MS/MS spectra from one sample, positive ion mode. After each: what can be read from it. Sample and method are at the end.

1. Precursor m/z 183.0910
51.0231	907	C4H3+ (C8H8N2 lost)
63.0226	699	C5H3+ (C7H8N2 lost)
65.0368	361	C5H5+ (C7H6N2 lost)
75.0220	356
77.0378	619	C6H5+ (C6H6N2 lost)
78.0443	252
87.0229	725
88.0152	398
89.0366	999
99.0183	377
101.0378	278	C8H5+ (C4H6N2 lost)
113.0367	482	C9H5+ (C3H6N2 lost)
114.0301	273
116.0455	263
127.0511	311
128.0475	657	C9H6N+ (C3H5N lost)
139.0525	790	C11H7+ (CH4N2 lost)
140.0451	279
Annotation: Likely formula C12H10N2 ([M+H]+, ion C12H11N2+). RT = 104 s.
Structure candidates for C12H10N2 [M+H]+, most likely first: 5,10-dihydrophenazine, c1ccc2c(c1)Nc1ccccc1N2: 0.07; 9H-carbazol-3-amine, Nc1ccc2[nH]c3ccccc3c2c1: 0.05; other: 0.88

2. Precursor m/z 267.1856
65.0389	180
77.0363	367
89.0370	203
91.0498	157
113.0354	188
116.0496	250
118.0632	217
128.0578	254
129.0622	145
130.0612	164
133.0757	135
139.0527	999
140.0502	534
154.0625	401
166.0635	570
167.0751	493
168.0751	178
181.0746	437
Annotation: Probably not a sample metabolite as such: calcium adduct ion, CaC14H29NO+. RT = 107 s

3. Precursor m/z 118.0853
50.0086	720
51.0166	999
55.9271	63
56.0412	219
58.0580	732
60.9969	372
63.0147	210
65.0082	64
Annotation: Composition C5H12NO2+; not identified further. This scan alone may not settle the call. Some main peaks are unassigned, so the spectrum may be mixed. RT = 70 s

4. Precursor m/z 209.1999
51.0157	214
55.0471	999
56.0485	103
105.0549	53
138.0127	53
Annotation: Ion formula probably C13H25N2+. This scan alone may not settle the call. Some main peaks are unassigned, so the spectrum may be mixed. RT = 95 s

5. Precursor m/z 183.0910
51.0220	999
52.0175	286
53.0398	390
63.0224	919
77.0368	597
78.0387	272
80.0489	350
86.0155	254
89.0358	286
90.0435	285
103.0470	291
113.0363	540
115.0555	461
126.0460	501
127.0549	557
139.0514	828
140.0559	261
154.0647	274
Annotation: Likely formula C12H10N2 ([M+H]+, ion C12H11N2+). RT = 106 s

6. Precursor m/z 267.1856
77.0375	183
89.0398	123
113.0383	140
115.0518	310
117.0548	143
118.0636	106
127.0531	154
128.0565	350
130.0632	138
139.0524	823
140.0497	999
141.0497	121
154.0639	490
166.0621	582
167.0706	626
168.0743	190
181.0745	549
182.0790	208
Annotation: Probably not a sample metabolite as such: calcium adduct ion, CaC14H29NO+. RT = 105 s

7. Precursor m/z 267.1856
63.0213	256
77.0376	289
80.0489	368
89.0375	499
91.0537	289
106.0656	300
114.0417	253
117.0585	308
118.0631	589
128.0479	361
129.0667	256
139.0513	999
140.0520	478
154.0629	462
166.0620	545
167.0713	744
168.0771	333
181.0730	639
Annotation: Composition C18H23N2+; not identified further. This scan alone may not settle the call. Some main peaks are unassigned, so the spectrum may be mixed. RT = 109 s

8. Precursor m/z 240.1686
55.9309	52
56.0124	211	C2H2NO+ (C10H20N2O lost)
56.0489	999	C3H6N+ (C9H16N2O2 lost)
56.9412	127
80.0511	161
84.0432	839	C4H6NO+ (C8H16N2O lost)
108.0508	218
108.8754	125
Annotation: Ion formula probably C12H22N3O2+. This scan alone may not settle the call. RT = 67 s

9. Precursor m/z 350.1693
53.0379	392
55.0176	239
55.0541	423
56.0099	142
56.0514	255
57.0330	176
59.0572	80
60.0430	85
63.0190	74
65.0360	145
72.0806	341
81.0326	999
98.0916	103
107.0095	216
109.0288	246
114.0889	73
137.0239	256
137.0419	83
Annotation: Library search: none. Candidate ion formulas, none certain: C17H24N3O5+ 0.18. Fragments with one fitting formula: 72.0806 C4H10N+, 60.0430 C2H6NO+, 57.0330 C3H5O+, 55.0541 C4H7+, 55.0176 C3H3O+. RT = 89 s

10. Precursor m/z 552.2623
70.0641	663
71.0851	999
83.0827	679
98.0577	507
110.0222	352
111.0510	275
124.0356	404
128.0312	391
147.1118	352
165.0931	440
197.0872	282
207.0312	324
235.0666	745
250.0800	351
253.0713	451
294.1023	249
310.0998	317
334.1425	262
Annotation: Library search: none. No confident formula. Fragments with one fitting formula: 71.0851 C5H11+, 70.0641 C4H8N+. RT = 87 s

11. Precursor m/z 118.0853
58.0645	999	C3H8N+ (C2H4O2 lost)
61.0036	40
62.0132	312
77.0216	206
Annotation: Composition C5H12NO2+; not identified further. This scan alone may not settle the call. RT = 62 s

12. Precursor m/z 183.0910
51.0218	388	C4H3+ (C8H8N2 lost)
52.0178	334	C3H2N+ (C9H9N lost)
52.0277	279
63.0214	345	C5H3+ (C7H8N2 lost)
65.0397	291	C5H5+ (C7H6N2 lost)
75.0211	239
77.0381	999	C6H5+ (C6H6N2 lost)
87.0228	256
88.0273	203
89.0388	763	C7H5+ (C5H6N2 lost)
102.0441	295
113.0366	315	C9H5+ (C3H6N2 lost)
114.0422	241
127.0535	695	C10H7+ (C2H4N2 lost)
128.0560	264
139.0540	528	C11H7+ (CH4N2 lost)
140.0495	313	C10H6N+ (C2H5N lost)
154.0617	277
Annotation: Likely formula C12H10N2 ([M+H]+, ion C12H11N2+). This scan alone may not settle the call. RT = 105 s.
Structure candidates for C12H10N2 [M+H]+, most likely first: 5,10-dihydrophenazine, c1ccc2c(c1)Nc1ccccc1N2: 0.07; 9H-carbazol-3-amine, Nc1ccc2[nH]c3ccccc3c2c1: 0.05; other: 0.88

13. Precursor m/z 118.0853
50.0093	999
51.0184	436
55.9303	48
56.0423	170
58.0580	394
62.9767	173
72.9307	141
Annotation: Composition C5H12NO2+; not identified further. This scan alone may not settle the call. Some main peaks are unassigned, so the spectrum may be mixed. RT = 72 s

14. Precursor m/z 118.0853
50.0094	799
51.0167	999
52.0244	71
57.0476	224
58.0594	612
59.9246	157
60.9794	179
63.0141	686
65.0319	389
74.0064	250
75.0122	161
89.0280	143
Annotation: Composition C5H12NO2+; not identified further. This scan alone may not settle the call. Some main peaks are unassigned, so the spectrum may be mixed. RT = 69 s

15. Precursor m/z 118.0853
50.0149	999
51.0223	601	C4H3+ (CH9NO2 lost)
52.0295	331
53.9395	47
58.0644	668	C3H8N+ (C2H4O2 lost)
63.0216	135
65.0404	431
Annotation: Ion formula probably C5H12NO2+. RT = 73 s

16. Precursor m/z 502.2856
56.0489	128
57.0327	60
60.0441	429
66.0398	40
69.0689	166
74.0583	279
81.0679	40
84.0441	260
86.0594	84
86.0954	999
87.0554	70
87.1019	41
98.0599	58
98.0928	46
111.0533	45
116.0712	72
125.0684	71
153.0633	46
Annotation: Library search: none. No confident formula. Fragments with one fitting formula: 116.0712 C5H10NO2+, 87.0554 C3H7N2O+, 86.0954 C5H12N+, 86.0594 C4H8NO+, 74.0583 C3H8NO+, 69.0689 C5H9+, 60.0441 C2H6NO+, 57.0327 C3H5O+, 56.0489 C3H6N+. RT = 76 s

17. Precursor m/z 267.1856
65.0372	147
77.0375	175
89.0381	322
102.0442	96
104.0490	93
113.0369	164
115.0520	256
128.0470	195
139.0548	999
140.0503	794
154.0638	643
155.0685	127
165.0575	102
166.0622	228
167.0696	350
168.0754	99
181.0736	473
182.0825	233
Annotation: Probably not a sample metabolite as such: calcium adduct ion, CaC14H29NO+. RT = 104 s

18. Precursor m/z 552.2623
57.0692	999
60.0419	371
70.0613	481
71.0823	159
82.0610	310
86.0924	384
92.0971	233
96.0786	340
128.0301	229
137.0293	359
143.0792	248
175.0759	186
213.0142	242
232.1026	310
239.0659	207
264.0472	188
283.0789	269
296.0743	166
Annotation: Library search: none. No confident formula. Fragments with one fitting formula: 57.0692 C4H9+. RT = 91 s

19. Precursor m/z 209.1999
53.0370	149	C4H5+ (C9H20N2 lost)
55.0540	999	C4H7+ (C9H18N2 lost)
56.0560	46
65.0349	176
76.0145	142
128.0585	123
139.0516	99
140.0462	159
165.0532	36
167.0716	67
Annotation: Composition C13H25N2+; not identified further. This scan alone may not settle the call. RT = 94 s.
Structure candidates for C13H24N2 [M+H]+, most likely first: N,N'-dicyclohexylmethanimidamide, C(=NC1CCCCC1)NC1CCCCC1: 0.13; other: 0.87

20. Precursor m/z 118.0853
50.0122	814
51.0221	653	C4H3+ (CH9NO2 lost)
52.0168	300	C3H2N+ (C2H10O2 lost)
58.0636	999	C3H8N+ (C2H4O2 lost)
59.0688	140
65.0349	60
67.9264	30
72.9350	113
Annotation: Ion formula probably C5H12NO2+. RT = 88 s

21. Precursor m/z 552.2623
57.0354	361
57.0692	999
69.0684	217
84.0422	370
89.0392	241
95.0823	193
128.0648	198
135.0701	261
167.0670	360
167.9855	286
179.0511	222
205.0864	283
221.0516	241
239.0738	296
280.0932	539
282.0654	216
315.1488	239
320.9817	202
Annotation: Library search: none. No confident formula. Fragments with one fitting formula: 69.0684 C5H9+, 57.0692 C4H9+. RT = 90 s

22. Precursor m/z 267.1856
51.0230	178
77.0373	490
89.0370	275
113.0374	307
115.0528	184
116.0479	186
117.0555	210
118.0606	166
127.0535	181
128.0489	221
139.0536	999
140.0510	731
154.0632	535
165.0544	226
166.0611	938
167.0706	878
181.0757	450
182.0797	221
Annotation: Probably not a sample metabolite as such: calcium adduct ion, CaC14H29NO+. RT = 106 s

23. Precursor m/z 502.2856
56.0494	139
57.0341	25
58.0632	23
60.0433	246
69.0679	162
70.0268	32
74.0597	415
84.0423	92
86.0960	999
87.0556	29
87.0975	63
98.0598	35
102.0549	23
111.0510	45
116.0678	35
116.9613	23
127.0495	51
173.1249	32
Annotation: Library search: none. No confident formula. Fragments with one fitting formula: 86.0960 C5H12N+, 74.0597 C3H8NO+, 60.0433 C2H6NO+, 56.0494 C3H6N+. RT = 81 s

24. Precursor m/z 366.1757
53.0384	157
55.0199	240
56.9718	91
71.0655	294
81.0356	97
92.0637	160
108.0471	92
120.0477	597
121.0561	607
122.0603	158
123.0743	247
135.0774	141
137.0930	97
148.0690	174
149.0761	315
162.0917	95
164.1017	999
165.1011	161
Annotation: Ion formula probably C16H24N5O5+. This scan alone may not settle the call. Some main peaks are unassigned, so the spectrum may be mixed. RT = 79 s

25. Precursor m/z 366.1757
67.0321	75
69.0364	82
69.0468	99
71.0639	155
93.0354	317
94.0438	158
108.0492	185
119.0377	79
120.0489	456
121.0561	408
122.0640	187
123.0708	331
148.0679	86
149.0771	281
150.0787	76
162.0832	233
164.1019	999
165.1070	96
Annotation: Ion formula probably C16H24N5O5+. This scan alone may not settle the call. Some main peaks are unassigned, so the spectrum may be mixed. RT = 78 s

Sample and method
Organism: Antarctic bacteria
Instrument: Agilent QTOF
Treatment: lipopolysaccharide (LPS)
Medium: ISP4
Dataset: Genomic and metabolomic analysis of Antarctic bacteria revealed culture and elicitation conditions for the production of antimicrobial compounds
Keywords: Metabolome, Antarctic, Bacteria
Repository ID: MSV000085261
